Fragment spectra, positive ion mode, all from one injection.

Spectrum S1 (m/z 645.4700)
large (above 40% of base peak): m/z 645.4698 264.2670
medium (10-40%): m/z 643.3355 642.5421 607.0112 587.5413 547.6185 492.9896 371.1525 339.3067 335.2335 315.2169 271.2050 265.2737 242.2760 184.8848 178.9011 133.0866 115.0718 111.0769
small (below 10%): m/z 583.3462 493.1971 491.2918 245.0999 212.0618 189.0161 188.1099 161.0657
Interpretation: Ion formula probably C37H66NaO7+. This scan alone may not settle the call. Some main peaks are unassigned, so the spectrum may be mixed. Elutes at 10.7 min.

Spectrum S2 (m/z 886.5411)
large (above 40% of base peak): m/z 184.0726
medium (10-40%): m/z 886.5489 [C46H81NO13P+ precursor] 886.5289 884.5348 870.5468 868.5238 865.5626 800.4677 [C41H71NO12P+ loss of C5H10O] 722.4258 [C35H65NO12P+] 709.4373 582.4523 567.0262 541.3831 537.3930 497.3456 [C28H49O7+] 488.1893 [C18H35NO12P+] 485.1065 478.3265 [C24H49NO6P+] 445.2136 390.2858 [C20H40NO6+] 372.2286 [C19H35NO4P+] 311.2477 259.2015 184.1068 111.0412 104.1122 87.0446 [C4H7O2+] 86.0902
Interpretation: Ion formula probably C46H81NO13P+. Confidence 0.78. Elutes at 7.7 min.

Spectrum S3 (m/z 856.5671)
large (above 40% of base peak): m/z 854.5531 184.0725
medium (10-40%): m/z 856.5549 820.5441 [C46H79NO9P+ loss of 2 H2O] 677.4808 497.3329 496.3402 [C24H51NO7P+] 421.2312 342.3082 341.3086 [C24H39N+•] 305.9819 286.0699 225.1659 111.8764 72.0513
small (below 10%): m/z 840.5942 812.4816 672.4932 637.4894 601.5133 580.4302 [C30H63NO7P+] 442.1241 398.2296 [C17H37NO7P+] 337.1020 227.1928 124.9943 104.1083 78.9076
Interpretation: Ion formula probably C46H83NO11P+. Confidence 0.80. Elutes at 8.8 min.

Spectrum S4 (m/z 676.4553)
large (above 40% of base peak): m/z 184.0727
medium (10-40%): m/z 537.4874 [C34H65O4+] 537.3860 321.2305 [C19H31NO3+•] 306.6745 194.9459 185.0758
small (below 10%): m/z 676.4471 [C35H67NO9P+ precursor] 617.1716 538.5848 538.5064 533.3779 [C32H54O4P+] 471.2182 395.1851 [C17H32O8P+] 377.2603 369.2380 [C17H38O6P+] 357.2267 [C19H33O6+] 356.2731 341.3125 333.1139 327.3018 217.1960 [C16H25+] 193.0107 [C2H10O8P+] 187.0969 [C9H15O4+] 137.0556 121.1003 [C9H13+] 86.0938 68.8793
Interpretation: Ion formula probably C35H67NO9P+. Likely class: Glycerophospholipids. Confidence 0.74. Elutes at 8.0 min.

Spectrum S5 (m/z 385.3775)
large (above 40% of base peak): m/z 324.3261 [C21H42NO+ loss of C2H7NO]
medium (10-40%): m/z 325.3257 324.3764
small (below 10%): m/z 383.2442 381.9211 341.2458 326.8698 326.3776 [C22H48N+ loss of CHNO2] 326.3226 325.3872 324.7421 319.7520 300.9879 267.2805 [C17H35N2+] 241.0888 237.1848 203.1740 184.9547 184.9088 182.8681 173.1749 158.9908 150.1319 149.0936 148.1194 134.1617 130.9712 124.9986
Interpretation: Ion formula probably C23H49N2O2+. This scan alone may not settle the call. Confidence 0.79. Elutes at 7.7 min.
Candidates for C23H48N2O2 [M+H]+, with the chance of each: N,N-dimethyl-3-(octadecanoylamino)propan-1-amine oxide, CCCCCCCCCCCCCCCCCC(=O)NCCC[N+](C)(C)[O-] (0.13); not listed (0.87)

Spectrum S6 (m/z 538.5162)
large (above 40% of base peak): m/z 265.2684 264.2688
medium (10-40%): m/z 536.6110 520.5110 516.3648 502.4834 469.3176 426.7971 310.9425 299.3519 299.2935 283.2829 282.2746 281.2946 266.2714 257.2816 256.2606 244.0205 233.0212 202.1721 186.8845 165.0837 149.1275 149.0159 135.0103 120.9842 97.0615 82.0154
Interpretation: A weak lead: Cer 34:1;O2, C34H67NO3, [M+H]+. Some main peaks are unassigned, so the spectrum may be mixed. Elutes at 12.7 min.

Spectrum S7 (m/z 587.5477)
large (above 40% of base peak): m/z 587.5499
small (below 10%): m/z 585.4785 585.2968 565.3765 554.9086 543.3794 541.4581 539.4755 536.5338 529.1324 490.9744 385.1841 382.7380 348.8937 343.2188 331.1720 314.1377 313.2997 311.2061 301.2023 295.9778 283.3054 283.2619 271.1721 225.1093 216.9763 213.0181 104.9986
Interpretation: Ion formula probably C36H72N2NaO2+. Another ion of the same compound would help confirm this. Elutes at 11.1 min.

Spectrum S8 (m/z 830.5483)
large (above 40% of base peak): m/z 771.4834 [C41H72O11P+ loss of C3H9N] 184.0725
medium (10-40%): m/z 830.5552 [C44H81NO11P+ precursor] 828.5061 813.5584 792.4680 772.4971 732.4485 [C37H67NO11P+ loss of C7H14] 673.5163 [C38H74O7P+] 653.3511 648.4909 647.4759 625.4652 [C36H65O8+] 502.3901 [C31H52NO4+] 447.2251 430.9143 427.1263 423.2160 352.2504 [C20H34NO4+] 339.2933 [C24H37N+•] 338.1024 [C19H16NO5+] 281.2144 [C20H27N+•] 248.1055 217.0902 133.1345 129.0627 114.8372 79.0666
Interpretation: Ion formula probably C44H81NO11P+. This scan alone may not settle the call. Confidence 0.73. Elutes at 7.9 min.

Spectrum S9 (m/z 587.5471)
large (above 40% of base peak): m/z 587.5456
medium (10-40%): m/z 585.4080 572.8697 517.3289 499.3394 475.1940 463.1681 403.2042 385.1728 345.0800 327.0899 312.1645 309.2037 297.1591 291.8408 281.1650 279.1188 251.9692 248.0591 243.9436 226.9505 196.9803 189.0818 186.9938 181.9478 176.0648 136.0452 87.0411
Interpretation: Ion formula probably C36H72N2NaO2+. Another ion of the same compound would help confirm this. Some main peaks are unassigned, so the spectrum may be mixed. Elutes at 10.7 min.

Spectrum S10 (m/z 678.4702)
large (above 40% of base peak): m/z 184.0722
medium (10-40%): m/z 678.4653 [C35H69NO9P+ precursor] 395.2599 380.2878 379.2824 [C23H39O4+] 349.3541 322.2754 [C20H36NO2+] 311.2761 254.1191 [C16H16NO2+]
small (below 10%): m/z 676.4063 623.5830 598.3971 540.4453 539.4262 537.4734 525.4120 [C31H57O6+] 441.3887 437.2139 400.9993 325.2047 309.1509 305.6725 268.2664 213.1079 204.0876 [C8H14NO5+] 185.0761 171.9999 [C2H7NO6P+] 87.0465
Interpretation: Ion formula probably C35H69NO9P+. This scan alone may not settle the call. Confidence 0.79. Elutes at 8.6 min.

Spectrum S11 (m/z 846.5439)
large (above 40% of base peak): m/z 184.0723
medium (10-40%): m/z 846.5529 [C44H81NO12P+ precursor] 828.5185 [C44H77O12P+•] 685.4608 669.4623 [C41H66O5P+] 653.9258 537.3832 413.2806 [C23H42O4P+] 330.2174 [C17H33NO3P+] 313.2668 185.0759 159.0837
small (below 10%): m/z 768.4672 694.4073 646.4291 [C30H65NO11P+] 596.1719 511.2871 [C27H43O9+] 497.3770 [C29H54O4P+] 441.2508 361.2050 351.2552 340.8092 329.0913 294.1575 243.1273 185.1009 155.0107 [C3H8O5P+] 86.0958 [C5H12N+]
Interpretation: Ion formula probably C44H81NO12P+. This scan alone may not settle the call. Confidence 0.85. Elutes at 7.9 min.

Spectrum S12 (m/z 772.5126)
large (above 40% of base peak): m/z 184.0734
medium (10-40%): m/z 769.6075 757.5634 630.5339 617.5045 [C39H70O3P+] 613.4894 276.9642 219.0428 209.1166 [C12H17O3+] 185.0768
small (below 10%): m/z 754.4890 587.4682 [C37H63O5+] 556.4835 [C33H67NO3P+] 534.3309 413.3176 [C24H46O3P+] 371.1717 313.2823 305.2873 281.1783 238.7309 203.1206 164.0056 163.0726 161.0607 146.0970 [C10H12N+] 142.0290 138.9776 110.0735
Interpretation: Likely the lipid PS 35:3 (C41H74NO10P, [M+H]+). Confidence 0.74. Elutes at 9.5 min.

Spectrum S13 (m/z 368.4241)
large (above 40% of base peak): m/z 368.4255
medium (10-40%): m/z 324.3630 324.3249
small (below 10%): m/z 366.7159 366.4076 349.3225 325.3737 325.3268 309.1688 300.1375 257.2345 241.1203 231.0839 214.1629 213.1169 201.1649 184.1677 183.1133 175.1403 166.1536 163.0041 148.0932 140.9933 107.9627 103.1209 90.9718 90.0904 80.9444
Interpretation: Ion formula probably C25H54N+. Elutes at 12.1 min.

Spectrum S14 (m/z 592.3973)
large (above 40% of base peak): m/z 184.0728
medium (10-40%): m/z 510.7167 498.0825 454.3198 [C26H47O4P+•] 453.3258 [C29H43NO3+•] 449.3407 [C24H50O5P+] 382.1625 [C15H29NO8P+] 317.1257 313.0920 297.2616 282.2748 254.0463 247.2064 [C17H27O+] 239.2377 [C16H31O+] 229.0845 203.0468 [C8H12O4P+] 191.0658 185.0768 166.0663 137.0648
small (below 10%): m/z 564.3416 453.4097 452.3098 430.2301 383.0140 215.0917 [C10H15O5+] 113.0580 109.0986
Interpretation: Ion formula probably C30H59NO8P+. Likely class: Glycerophospholipids. Confidence 0.59. Elutes at 7.5 min.

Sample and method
Organism or sample type: Mus musculus
MS platform: maXis
Study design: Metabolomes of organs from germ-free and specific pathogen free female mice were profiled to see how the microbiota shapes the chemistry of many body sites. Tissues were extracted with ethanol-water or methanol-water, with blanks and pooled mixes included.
Sample metadata: sex: female; extract: ethanol-water (9:1); genotype: specific pathogen free; method: extraction ethanol-water (9:1); C18 positive ESI; health: healthy
Dataset: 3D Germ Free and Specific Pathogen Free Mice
